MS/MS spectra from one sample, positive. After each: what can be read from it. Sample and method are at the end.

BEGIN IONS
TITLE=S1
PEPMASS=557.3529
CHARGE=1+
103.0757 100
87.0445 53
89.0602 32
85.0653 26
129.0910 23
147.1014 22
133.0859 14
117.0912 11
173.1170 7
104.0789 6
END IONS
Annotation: Tentatively C=CCOCCOCCOCCOCCOCCOCCOCCOCCOCCOCCOCCOC (C26H52O12, [M+H]+). Class: Organooxygen compounds. Retention time: 3.6 min.
Peaks: 147.1014 C7H15O3+; 129.0910 C7H13O2+; 117.0912 C6H13O2+; 103.0757 C5H11O2+; 89.0602 C4H9O2+; 87.0445 C4H7O2+; 85.0653 C5H9O+
Candidates for C26H52O12 [M+H]+, with the chance of each: C=CCOCCOCCOCCOCCOCCOCCOCCOCCOCCOCCOCCOC 61%; COCCOCCOCCOCCOCCOCCOCCOCCOCCOCCOC1CCCCO1 6%; C=COCCCOCCOCCOCCOCCOCCOCCOCCOCCOCCOCCOC 3%; none of these 30%

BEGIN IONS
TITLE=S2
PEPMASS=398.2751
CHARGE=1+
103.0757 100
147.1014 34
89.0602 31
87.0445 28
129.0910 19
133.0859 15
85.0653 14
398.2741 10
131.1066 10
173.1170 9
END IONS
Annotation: Tentatively C=CCOCCOCCOCCOCCOCCOCCOCCOC (C18H36O8, [M+NH4]+). Class: Organooxygen compounds. Retention time: 3.5 min.
Peaks: 398.2741 C18H40NO8+ (precursor); 147.1014 C7H15O3+; 131.1066 C7H15O2+; 129.0910 C7H13O2+; 103.0757 C5H11O2+; 89.0602 C4H9O2+; 87.0445 C4H7O2+; 85.0653 C5H9O+
Candidates for C18H36O8 [M+NH4]+, with the chance of each: C=CCOCCOCCOCCOCCOCCOCCOCCOC 69%; none of these 31%

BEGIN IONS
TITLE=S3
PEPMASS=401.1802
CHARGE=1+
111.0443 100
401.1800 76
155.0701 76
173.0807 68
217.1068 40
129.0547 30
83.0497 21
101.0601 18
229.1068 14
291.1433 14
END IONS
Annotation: Probably not a sample metabolite as such: magnesium adduct ion, MgC13H33N2O8S+. Retention time: 3.5 min.

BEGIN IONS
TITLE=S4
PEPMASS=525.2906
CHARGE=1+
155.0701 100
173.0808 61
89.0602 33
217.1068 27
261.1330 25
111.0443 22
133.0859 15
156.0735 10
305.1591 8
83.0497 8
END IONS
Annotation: Best ion formula, uncertain: C24H45O12+. This ion alone may not settle the call. Retention time: 3.5 min.
Peaks: 173.0808 C8H13O4+; 111.0443 C6H7O2+; 89.0602 C4H9O2+; 83.0497 C5H7O+

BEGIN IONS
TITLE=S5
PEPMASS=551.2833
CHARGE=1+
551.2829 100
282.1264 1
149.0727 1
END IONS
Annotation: Best ion formula, uncertain: C24H48KO11+. This ion alone may not settle the call. Retention time: 3.5 min.

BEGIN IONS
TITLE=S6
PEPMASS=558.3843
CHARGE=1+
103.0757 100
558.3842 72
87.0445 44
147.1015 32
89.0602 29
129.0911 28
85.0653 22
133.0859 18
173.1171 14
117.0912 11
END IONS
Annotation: C26H56NO11+; most likely C26H52O11 as [M+NH4]+. No structure assigned. Retention time: 3.5 min.
Peaks: 558.3842 C26H56NO11+ (precursor); 173.1171 C9H17O3+; 147.1015 C7H15O3+; 129.0911 C7H13O2+; 117.0912 C6H13O2+; 103.0757 C5H11O2+; 89.0602 C4H9O2+; 87.0445 C4H7O2+; 85.0653 C5H9O+
Candidates, with the chance of each: COCCOCCOCCOCCOCCOCCOCCOCCOCCCCC(=O)OC(C)(C)C as [M+NH4]+ (in silico) 8%; CCCNCCOCCOCCOCCOCCOCCOCCOCCOCCOCCOCCOC as [M+H]+ 7%; COCCOCCOCCOCCOCCOCCOCCOCCOC(C)C(=O)OC(C)CC(C)C as [M+NH4]+ 3%; none of these 82%

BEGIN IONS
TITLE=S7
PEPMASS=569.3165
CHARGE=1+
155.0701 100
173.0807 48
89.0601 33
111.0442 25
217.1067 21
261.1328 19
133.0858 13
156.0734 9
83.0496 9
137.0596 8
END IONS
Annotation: Small ions: 89.0601 C4H9O2+, 83.0496 C5H7O+. Commonly read as 89.0601 (polyethylene glycol unit), though other structures fit. Retention time: 3.6 min.

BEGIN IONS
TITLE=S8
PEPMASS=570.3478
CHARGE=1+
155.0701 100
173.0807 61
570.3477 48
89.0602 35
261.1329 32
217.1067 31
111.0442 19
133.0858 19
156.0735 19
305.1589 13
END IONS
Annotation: Small ions: 89.0602 C4H9O2+. Commonly read as 89.0602 (polyethylene glycol unit), though other structures fit. Retention time: 3.5 min.

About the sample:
Organism or sample type: Homo sapiens
Instrument: Q Exactive
Study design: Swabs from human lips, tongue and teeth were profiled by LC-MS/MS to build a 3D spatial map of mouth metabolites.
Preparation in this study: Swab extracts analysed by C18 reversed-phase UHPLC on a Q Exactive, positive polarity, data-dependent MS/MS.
Method: C18 RP-UHPLC, Q Exactive, positive mode
Material: mouth swab
Study: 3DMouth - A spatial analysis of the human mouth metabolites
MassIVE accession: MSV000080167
